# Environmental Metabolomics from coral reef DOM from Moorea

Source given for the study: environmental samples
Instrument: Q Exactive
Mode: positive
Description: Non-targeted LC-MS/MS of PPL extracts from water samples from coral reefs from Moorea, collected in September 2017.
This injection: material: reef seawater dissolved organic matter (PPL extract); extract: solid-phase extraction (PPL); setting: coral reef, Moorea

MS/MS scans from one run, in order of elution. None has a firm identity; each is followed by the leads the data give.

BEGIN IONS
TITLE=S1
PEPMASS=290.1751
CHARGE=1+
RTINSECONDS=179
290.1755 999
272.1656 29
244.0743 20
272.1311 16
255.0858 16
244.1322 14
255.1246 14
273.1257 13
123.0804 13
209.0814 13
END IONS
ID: Fragments with one fitting formula: 123.0804 C8H11O+.

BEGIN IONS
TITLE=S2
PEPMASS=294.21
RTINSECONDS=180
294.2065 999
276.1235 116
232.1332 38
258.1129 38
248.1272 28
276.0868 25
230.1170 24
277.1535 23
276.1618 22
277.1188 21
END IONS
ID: Not annotated.

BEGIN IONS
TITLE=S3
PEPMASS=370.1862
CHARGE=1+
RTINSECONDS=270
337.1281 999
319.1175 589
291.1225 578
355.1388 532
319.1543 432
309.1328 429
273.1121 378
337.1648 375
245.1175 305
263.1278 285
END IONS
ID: Unknown.

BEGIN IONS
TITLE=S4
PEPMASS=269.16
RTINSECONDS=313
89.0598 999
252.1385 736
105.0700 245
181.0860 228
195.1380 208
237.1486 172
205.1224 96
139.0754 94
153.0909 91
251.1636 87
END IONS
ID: Fragments with one fitting formula: 89.0598 C4H9O2+. Commonly read as 89.0598 (polyethylene glycol unit), though other structures fit.

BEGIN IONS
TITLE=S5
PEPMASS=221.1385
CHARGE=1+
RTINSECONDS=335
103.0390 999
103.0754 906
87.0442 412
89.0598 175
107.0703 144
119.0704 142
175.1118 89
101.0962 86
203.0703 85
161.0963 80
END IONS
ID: Fragments with one fitting formula: 119.0704 C5H11O3+, 107.0703 C4H11O3+, 103.0754 C5H11O2+, 103.0390 C4H7O3+, 101.0962 C6H13O+, 89.0598 C4H9O2+, 87.0442 C4H7O2+. Commonly read as 89.0598 (polyethylene glycol unit), though other structures fit.

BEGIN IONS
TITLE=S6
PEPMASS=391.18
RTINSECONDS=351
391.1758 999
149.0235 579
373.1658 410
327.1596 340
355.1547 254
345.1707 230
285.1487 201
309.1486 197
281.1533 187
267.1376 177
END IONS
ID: No annotation.

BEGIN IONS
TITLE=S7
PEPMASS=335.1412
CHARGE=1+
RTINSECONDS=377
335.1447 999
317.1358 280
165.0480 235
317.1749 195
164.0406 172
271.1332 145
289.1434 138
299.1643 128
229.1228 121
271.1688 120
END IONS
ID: No annotation.

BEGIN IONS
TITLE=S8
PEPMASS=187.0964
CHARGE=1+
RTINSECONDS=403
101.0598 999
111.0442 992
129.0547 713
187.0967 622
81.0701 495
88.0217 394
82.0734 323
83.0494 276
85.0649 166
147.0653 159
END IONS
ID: Fragments with one fitting formula: 147.0653 C6H11O4+, 129.0547 C6H9O3+, 111.0442 C6H7O2+, 101.0598 C5H9O2+, 85.0649 C5H9O+, 83.0494 C5H7O+, 81.0701 C6H9+.
